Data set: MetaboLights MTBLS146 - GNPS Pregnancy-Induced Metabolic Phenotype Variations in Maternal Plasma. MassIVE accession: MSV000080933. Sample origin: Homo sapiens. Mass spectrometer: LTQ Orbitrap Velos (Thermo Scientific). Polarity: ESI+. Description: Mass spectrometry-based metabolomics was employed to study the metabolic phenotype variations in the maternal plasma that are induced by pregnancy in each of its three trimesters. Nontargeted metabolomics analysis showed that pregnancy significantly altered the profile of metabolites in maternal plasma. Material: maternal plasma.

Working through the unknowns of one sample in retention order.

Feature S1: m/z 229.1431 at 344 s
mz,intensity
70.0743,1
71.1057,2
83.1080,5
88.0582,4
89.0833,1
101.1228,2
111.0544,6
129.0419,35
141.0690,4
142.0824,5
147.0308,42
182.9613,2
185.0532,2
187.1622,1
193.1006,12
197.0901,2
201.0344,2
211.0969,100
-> Best ion formula, uncertain: C12H21O4+. A better scan would help confirm this. Much of the strong signal is not assigned to this ion.

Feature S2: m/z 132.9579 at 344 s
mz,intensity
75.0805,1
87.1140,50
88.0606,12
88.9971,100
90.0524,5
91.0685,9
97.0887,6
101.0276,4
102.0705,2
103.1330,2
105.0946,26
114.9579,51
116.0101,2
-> Reads as inorganic or metal-containing ion. A better scan would help confirm this. Estimated probability 0.62.

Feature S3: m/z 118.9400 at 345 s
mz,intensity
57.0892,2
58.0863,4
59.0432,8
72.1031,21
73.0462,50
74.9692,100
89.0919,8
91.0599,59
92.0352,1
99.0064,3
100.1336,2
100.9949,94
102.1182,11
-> Reads as inorganic or metal-containing ion. A better scan would help confirm this. Estimated probability 0.78.

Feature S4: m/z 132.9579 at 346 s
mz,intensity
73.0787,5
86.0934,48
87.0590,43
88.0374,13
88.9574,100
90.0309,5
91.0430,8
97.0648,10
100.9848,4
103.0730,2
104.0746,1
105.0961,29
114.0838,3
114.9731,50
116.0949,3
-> Reads as inorganic or metal-containing ion. A better scan would help confirm this. Estimated probability 0.71.

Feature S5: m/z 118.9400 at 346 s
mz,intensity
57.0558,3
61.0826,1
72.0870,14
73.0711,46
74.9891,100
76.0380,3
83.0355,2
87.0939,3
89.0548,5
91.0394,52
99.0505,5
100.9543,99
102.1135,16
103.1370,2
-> Reads as inorganic or metal-containing ion. A better scan would help confirm this. Estimated probability 0.78.

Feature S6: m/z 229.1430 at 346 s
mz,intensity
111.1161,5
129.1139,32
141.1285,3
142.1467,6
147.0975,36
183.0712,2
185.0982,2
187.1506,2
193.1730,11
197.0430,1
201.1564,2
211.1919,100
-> Composition C12H21O4+; not identified further. A better scan would help confirm this. Much of the strong signal is not assigned to this ion.

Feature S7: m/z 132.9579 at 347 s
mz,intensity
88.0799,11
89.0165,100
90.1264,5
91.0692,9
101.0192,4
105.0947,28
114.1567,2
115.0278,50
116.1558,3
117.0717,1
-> Reads as inorganic or metal-containing ion. A better scan would help confirm this. Estimated probability 0.70.

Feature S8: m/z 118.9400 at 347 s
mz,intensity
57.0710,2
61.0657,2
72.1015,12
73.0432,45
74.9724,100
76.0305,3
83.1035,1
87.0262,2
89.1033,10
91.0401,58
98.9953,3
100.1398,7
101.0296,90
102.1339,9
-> Reads as inorganic or metal-containing ion. A better scan would help confirm this. Estimated probability 0.78.

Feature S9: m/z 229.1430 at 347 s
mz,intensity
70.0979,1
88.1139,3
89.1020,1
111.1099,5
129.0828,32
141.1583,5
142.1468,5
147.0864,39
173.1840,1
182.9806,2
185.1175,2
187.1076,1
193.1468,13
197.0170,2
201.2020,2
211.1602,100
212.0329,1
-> Best ion formula, uncertain: C12H21O4+. A better scan would help confirm this. Much of the strong signal is not assigned to this ion.

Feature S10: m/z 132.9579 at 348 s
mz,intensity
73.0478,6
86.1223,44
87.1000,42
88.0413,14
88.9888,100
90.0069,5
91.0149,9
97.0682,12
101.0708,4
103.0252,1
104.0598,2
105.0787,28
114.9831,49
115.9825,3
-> Reads as inorganic or metal-containing ion. A better scan would help confirm this. Estimated probability 0.74.

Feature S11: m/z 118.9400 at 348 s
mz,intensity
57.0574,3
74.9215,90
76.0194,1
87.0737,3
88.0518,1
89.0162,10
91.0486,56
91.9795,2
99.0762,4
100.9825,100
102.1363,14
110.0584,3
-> Reads as inorganic or metal-containing ion. Estimated probability 0.80.

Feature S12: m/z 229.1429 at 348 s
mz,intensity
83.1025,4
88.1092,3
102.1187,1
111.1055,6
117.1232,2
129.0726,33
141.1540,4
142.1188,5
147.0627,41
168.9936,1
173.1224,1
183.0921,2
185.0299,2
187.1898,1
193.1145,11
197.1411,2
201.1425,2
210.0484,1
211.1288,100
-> Best ion formula, uncertain: C12H21O4+. A better scan would help confirm this.

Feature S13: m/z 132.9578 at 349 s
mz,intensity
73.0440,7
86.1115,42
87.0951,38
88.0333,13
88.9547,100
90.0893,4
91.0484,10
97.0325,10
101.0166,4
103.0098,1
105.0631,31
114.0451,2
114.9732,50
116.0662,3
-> Reads as inorganic or metal-containing ion. A better scan would help confirm this. Estimated probability 0.62.

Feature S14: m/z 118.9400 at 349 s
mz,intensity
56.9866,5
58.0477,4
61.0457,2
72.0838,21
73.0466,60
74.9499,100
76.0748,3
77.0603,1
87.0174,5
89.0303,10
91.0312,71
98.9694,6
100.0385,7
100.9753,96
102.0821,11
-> Reads as inorganic or metal-containing ion. A better scan would help confirm this. Estimated probability 0.78.

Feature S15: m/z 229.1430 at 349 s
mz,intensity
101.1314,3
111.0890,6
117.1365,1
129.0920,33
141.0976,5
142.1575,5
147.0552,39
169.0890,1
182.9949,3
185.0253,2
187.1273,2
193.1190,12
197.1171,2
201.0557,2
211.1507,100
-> Composition C12H21O4+; not identified further. A better scan would help confirm this. Much of the strong signal is not assigned to this ion.
